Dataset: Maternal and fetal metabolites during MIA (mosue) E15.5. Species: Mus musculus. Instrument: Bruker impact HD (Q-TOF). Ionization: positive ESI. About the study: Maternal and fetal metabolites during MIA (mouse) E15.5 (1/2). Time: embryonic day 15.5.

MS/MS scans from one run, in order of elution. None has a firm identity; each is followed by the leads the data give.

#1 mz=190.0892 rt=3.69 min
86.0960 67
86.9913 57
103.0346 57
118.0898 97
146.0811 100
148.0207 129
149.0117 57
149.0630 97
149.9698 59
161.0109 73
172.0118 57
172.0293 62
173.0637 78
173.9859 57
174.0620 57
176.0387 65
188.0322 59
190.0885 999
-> Best ion formula, uncertain: C8H16NO2S+. The call may need more than this one scan.

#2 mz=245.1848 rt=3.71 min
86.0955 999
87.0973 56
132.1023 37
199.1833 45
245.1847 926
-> Ion C12H25N2O3+, likely [M+H]+ of C12H24N2O3; structure open. A better scan would help confirm this.
Possible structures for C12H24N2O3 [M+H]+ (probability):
  Leucylleucine, CC(C)CC(N)C(=O)NC(CC(C)C)C(=O)O 0.08
  H-Leu-Ile-OH, CCC(C)C(NC(=O)C(N)CC(C)C)C(=O)O 0.06
  other 0.86
Fragment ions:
  m/z 86.0955 C5H12N+
  m/z 245.1847 precursor

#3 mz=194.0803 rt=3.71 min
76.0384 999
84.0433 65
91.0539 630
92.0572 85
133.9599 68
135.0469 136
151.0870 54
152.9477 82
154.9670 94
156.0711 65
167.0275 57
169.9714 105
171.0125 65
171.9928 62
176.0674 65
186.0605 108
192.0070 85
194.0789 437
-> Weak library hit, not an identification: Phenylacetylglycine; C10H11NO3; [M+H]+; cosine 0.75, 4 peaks. Ranked ion formulas (unconfirmed): C10H12NO3+ 0.57. Top candidate: [M+H]+ of C10H11NO3. Assuming C10H12NO3+: assigned ions: 91.0539 C7H7+, 84.0433 C4H6NO+, 76.0384 C2H6NO2+.

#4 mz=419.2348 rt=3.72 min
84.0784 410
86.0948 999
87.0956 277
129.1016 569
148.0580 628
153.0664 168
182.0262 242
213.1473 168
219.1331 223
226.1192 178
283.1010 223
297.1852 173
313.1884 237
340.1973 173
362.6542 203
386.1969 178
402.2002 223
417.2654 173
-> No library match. No formula scored well. Low-mass fragments fit 86.0948 C5H12N+. Possible markers: 86.0948 (leucine or isoleucine immonium).

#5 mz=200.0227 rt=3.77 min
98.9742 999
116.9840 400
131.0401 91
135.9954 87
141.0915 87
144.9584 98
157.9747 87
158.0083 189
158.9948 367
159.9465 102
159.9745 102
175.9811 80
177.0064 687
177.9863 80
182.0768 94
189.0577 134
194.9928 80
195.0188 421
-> Reads as calcium adduct ion (CaC6H10NO4+).

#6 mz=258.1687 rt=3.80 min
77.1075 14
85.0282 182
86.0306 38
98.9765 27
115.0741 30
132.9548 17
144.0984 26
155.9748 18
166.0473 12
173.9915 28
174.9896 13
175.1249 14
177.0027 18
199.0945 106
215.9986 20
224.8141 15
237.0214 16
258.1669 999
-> Best ion formula, uncertain: C13H24NO4+. Likely class: Fatty Acyls.
Fragment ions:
  m/z 85.0282 C4H5O2+
  m/z 115.0741 C6H11O2+
  m/z 199.0945 C10H15O4+ (C3H9N lost)
  m/z 258.1669 precursor

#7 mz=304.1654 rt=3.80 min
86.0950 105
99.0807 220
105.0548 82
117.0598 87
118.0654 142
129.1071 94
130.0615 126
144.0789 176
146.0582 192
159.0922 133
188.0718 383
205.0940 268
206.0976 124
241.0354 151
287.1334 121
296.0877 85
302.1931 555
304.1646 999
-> Composition C16H22N3O3+; not identified further.

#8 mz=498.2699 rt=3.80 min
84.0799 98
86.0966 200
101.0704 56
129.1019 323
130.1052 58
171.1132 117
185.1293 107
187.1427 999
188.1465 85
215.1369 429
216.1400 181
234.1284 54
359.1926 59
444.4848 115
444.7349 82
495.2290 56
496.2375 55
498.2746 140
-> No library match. No formula scored well. Low-mass fragments fit 129.1019 C6H13N2O+, 101.0704 C4H9N2O+, 86.0966 C5H12N+, 84.0799 C5H10N+. Possible markers: 86.0966 (leucine or isoleucine immonium).

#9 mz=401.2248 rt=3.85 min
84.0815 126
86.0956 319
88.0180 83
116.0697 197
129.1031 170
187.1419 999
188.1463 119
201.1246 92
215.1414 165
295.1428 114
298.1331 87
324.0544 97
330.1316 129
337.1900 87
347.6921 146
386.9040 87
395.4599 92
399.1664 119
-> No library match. No formula scored well. Low-mass fragments fit 116.0697 C5H10NO2+, 86.0956 C5H12N+. Possible markers: 86.0956 (leucine or isoleucine immonium).

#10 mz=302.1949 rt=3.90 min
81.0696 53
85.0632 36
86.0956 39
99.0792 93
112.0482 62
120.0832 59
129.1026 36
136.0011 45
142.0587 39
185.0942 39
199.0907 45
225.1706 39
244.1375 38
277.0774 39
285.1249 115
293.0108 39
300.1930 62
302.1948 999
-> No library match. No formula scored well. Low-mass fragments fit 86.0956 C5H12N+, 81.0696 C6H9+. Possible markers: 86.0956 (leucine or isoleucine immonium).

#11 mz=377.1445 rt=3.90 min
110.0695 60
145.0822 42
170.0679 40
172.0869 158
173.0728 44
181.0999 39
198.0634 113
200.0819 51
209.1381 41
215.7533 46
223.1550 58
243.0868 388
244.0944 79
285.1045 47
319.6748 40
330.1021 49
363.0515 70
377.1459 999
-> Tentatively Riboflavin, Cc1cc2nc3c(=O)[nH]c(=O)nc-3n(CC(O)C(O)C(O)CO)c2cc1C (C17H20N4O6, [M+H]+). Likely class: Pteridines and derivatives.
Possible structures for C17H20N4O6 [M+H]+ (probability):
  Riboflavin, Cc1cc2nc3c(=O)[nH]c(=O)nc-3n(CC(O)C(O)C(O)CO)c2cc1C 0.58
  Cc1ccc2c(nc3c(=O)[nH]c(=O)nc-3n2CC(O)C(O)C(O)CO)c1C 0.21
  Cc1cc2nc3[nH]c(=O)n(CC(O)C(O)C(O)CO)c(=O)c3nc2cc1C 0.04
  other 0.17
Fragment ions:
  m/z 110.0695 C5H8N3+
  m/z 181.0999 C14H13+
  m/z 198.0634 C11H8N3O+
  m/z 209.1381 C10H17N4O+
  m/z 243.0868 C12H11N4O2+
  m/z 244.0944 C14H14NO3+
  m/z 285.1045 C12H17N2O6+ (C5H4N2 lost)
  m/z 377.1459 precursor

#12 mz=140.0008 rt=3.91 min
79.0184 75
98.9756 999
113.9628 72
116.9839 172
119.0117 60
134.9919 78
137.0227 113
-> Likely inorganic or metal-containing ion.

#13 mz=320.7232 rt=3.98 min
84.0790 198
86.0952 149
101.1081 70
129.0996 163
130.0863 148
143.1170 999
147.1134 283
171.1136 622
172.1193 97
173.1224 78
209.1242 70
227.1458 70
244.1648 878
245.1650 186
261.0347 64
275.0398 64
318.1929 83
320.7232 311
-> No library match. No formula scored well. Low-mass fragments fit 86.0952 C5H12N+, 84.0790 C5H10N+. Possible markers: 84.0790 (lysine or pipecolate immonium).

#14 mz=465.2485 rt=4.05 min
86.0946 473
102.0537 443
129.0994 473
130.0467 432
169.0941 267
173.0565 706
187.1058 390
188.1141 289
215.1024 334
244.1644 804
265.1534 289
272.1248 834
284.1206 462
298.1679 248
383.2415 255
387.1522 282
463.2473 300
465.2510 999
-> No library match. No formula scored well. Low-mass fragments fit 102.0537 C4H8NO2+, 86.0946 C5H12N+. Possible markers: 86.0946 (leucine or isoleucine immonium).

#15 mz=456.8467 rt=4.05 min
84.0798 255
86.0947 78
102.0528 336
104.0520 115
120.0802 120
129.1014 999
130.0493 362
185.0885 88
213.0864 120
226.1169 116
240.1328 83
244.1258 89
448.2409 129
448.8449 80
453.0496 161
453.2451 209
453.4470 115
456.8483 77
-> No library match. No formula scored well. Low-mass fragments fit 130.0493 C5H8NO3+, 120.0802 C8H10N+, 86.0947 C5H12N+, 84.0798 C5H10N+. Possible markers: 84.0798 (lysine or pipecolate immonium).

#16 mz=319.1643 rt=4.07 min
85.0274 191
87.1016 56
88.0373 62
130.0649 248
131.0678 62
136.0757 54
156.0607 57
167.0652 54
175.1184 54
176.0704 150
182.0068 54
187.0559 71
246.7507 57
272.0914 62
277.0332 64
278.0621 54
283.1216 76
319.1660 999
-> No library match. No formula scored well. Low-mass fragments fit 136.0757 C8H10NO+, 130.0649 C9H8N+, 88.0373 C3H6NO2+, 85.0274 C4H5O2+. Possible markers: 136.0757 (tyrosine immonium), 130.0649 (indole methylene).

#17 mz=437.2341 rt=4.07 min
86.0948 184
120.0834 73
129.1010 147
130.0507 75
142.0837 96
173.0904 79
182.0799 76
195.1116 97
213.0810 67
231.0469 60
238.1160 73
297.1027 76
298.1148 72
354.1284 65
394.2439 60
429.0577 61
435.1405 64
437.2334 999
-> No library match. No formula scored well. Low-mass fragments fit 86.0948 C5H12N+. Possible markers: 86.0948 (leucine or isoleucine immonium).

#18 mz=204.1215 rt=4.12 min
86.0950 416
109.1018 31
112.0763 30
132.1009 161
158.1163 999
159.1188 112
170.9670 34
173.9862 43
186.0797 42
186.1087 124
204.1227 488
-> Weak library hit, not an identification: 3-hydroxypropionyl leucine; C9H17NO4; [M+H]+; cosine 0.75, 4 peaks. Ranked ion formulas (unconfirmed): C9H18NO4+ 0.96. Top candidate: [M+H]+ of C9H17NO4. Assuming C9H18NO4+: assigned ions: 158.1163 C8H16NO2+, 132.1009 C6H14NO2+, 86.0950 C5H12N+. Losses from the precursor: CH2O2 to 158.1163.

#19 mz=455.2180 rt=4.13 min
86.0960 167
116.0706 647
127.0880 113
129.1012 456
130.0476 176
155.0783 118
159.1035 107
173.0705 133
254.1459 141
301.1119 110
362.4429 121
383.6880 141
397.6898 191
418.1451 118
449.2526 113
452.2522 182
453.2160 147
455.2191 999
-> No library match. No formula scored well. Low-mass fragments fit 116.0706 C5H10NO2+, 86.0960 C5H12N+. Possible markers: 86.0960 (leucine or isoleucine immonium).

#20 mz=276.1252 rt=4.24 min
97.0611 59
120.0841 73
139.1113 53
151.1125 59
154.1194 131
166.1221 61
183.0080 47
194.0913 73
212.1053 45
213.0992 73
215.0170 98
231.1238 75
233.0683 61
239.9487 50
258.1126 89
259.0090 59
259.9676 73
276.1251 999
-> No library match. No formula scored well. Losses from the precursor: H2O to 258.1126. Low-mass fragments fit 166.1221 C10H16NO+.

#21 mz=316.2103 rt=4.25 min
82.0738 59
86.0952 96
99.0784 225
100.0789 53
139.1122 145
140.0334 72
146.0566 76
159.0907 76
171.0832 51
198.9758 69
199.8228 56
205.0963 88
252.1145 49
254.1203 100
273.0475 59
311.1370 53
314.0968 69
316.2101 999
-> Best ion formula, uncertain: C16H30NO5+.

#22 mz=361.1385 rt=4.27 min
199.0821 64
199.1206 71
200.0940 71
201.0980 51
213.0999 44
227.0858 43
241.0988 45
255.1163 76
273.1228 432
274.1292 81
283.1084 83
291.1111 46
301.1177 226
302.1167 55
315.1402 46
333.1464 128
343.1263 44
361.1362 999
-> Ion C18H21N2O6+, likely [M+H]+ of C18H20N2O6; structure open.
Possible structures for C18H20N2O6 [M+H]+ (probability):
  CC1=C(CCC(=O)O)C(=Cc2[nH]c(C=O)c(C)c2CCC(=O)O)NC1=O (in silico) 0.09
  Cc1c(-c2[nH]c(C=O)c(CCC(=O)O)c2C)[nH]c(C=O)c1CCC(=O)O (in silico) 0.03
  Cc1c(C=O)[nH]c(-c2[nH]c(C=O)c(C)c2CCC(=O)O)c1CCC(=O)O (in silico) 0.03
  other 0.85
Fragment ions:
  m/z 199.1206 C13H15N2+
  m/z 213.0999 C13H13N2O+
  m/z 273.1228 C15H17N2O3+ (C3H4O3 lost)
  m/z 301.1177 C16H17N2O4+ (C2H4O2 lost)
  m/z 343.1263 C18H19N2O5+ (H2O lost)
  m/z 361.1362 precursor

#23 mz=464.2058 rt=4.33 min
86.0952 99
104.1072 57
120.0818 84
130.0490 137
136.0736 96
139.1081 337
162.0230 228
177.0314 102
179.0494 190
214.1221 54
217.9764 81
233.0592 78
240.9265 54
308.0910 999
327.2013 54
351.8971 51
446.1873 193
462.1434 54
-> Tentatively 4-hydroxynonenal glutathione, CCCCCC(O)C(CC=O)SCC(NC(=O)CCC(N)C(=O)O)C(=O)NCC(=O)O or a related isomer (C19H33N3O8S, [M+H]+). Likely class: Carboxylic acids and derivatives.
Possible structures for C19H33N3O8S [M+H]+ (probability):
  4-hydroxynonenal glutathione, CCCCCC(O)C(CC=O)SCC(NC(=O)CCC(N)C(=O)O)C(=O)NCC(=O)O 0.32
  GSHNA, CCCCCC1OC(O)CC1SCC(NC(=O)CCC(N)C(=O)O)C(=O)NCC(=O)O 0.30
  other 0.38
Fragment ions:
  m/z 86.0952 C5H12N+
  m/z 104.1072 C5H14NO+
  m/z 130.0490 C5H8NO3+
  m/z 136.0736 C8H10NO+
  m/z 214.1221 C14H16NO+
  m/z 233.0592 C16H9O2+

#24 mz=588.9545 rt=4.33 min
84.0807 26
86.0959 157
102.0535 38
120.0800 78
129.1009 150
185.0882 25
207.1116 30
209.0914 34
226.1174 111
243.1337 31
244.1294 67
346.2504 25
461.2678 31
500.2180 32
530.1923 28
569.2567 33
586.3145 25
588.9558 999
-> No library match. No formula scored well. Low-mass fragments fit 120.0800 C8H10N+, 102.0535 C4H8NO2+, 86.0959 C5H12N+, 84.0807 C5H10N+. Possible markers: 120.0800 (phenylalanine immonium), 86.0959 (leucine or isoleucine immonium), 84.0807 (lysine or pipecolate immonium).

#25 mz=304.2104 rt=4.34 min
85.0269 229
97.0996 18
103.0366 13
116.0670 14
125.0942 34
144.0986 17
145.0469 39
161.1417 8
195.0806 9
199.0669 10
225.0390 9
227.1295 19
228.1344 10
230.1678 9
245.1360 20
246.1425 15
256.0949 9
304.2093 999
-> Composition C15H30NO5+; not identified further. A better scan would help confirm this.
Fragment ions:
  m/z 85.0269 C4H5O2+
  m/z 97.0996 C7H13+
  m/z 125.0942 C8H13O+
  m/z 245.1360 C12H21O5+ (C3H9N lost)
  m/z 304.2093 precursor
